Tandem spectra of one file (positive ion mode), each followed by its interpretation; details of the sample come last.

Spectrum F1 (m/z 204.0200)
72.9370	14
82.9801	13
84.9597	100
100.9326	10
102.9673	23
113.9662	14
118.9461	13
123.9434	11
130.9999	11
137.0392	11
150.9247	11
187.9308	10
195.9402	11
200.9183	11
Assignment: No confident match or formula. Observed at 2.8 min.

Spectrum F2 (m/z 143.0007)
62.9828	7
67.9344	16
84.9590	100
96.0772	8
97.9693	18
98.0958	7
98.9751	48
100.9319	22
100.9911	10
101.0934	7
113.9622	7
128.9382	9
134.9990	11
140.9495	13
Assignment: Unassigned. Observed at 2.8 min.

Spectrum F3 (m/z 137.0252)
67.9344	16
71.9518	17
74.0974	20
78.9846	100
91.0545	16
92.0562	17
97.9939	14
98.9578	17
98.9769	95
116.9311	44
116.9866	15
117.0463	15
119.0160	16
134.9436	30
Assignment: No confident match or formula. Observed at 2.9 min.

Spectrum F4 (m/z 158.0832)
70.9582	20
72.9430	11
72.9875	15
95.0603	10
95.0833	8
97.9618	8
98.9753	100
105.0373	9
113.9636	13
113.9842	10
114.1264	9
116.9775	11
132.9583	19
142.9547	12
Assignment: No annotation. Observed at 3.1 min.

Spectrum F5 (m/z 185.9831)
55.9337	7
72.9371	11
84.9593	100
97.9690	39	C3NOS+ (CH5NaO3 lost)
97.9919	8
98.9692	9	CNaO4+ (C3H5NS lost)
113.9654	16	C3NO2S+ (CH5NaO2 lost)
114.9559	8
118.9440	11
120.9987	8
135.9426	8
141.9567	16	C2HNNaO3S+ (C2H4O lost)
155.9747	8
159.9689	12
Assignment: Ion formula probably C4H5NNaO4S+. Observed at 3.2 min.
Chance of each structure for C4H5NO4S [M+Na]+: Acesulfame, CC1=CC(=O)NS(=O)(=O)O1 (26%); none of these (74%)

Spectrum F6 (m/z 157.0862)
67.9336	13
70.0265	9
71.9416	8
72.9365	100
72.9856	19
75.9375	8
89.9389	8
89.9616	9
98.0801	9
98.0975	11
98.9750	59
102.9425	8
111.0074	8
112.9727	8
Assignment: No confident match or formula. Observed at 3.2 min.

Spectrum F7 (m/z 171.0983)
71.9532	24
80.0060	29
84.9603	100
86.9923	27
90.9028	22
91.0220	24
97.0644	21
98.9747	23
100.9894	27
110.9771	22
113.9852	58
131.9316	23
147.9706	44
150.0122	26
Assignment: Not annotated. Observed at 3.4 min.

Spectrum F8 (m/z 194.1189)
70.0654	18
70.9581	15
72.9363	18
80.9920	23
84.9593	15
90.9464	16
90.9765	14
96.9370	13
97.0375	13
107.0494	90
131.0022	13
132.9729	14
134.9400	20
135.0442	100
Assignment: Ion formula probably C11H16NO2+. Some main peaks are unassigned, so the spectrum may be mixed. Observed at 3.5 min.

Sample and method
Run type: blank
Dataset: 20200311 Pseudomonas psychrophila sp JB418 MS2
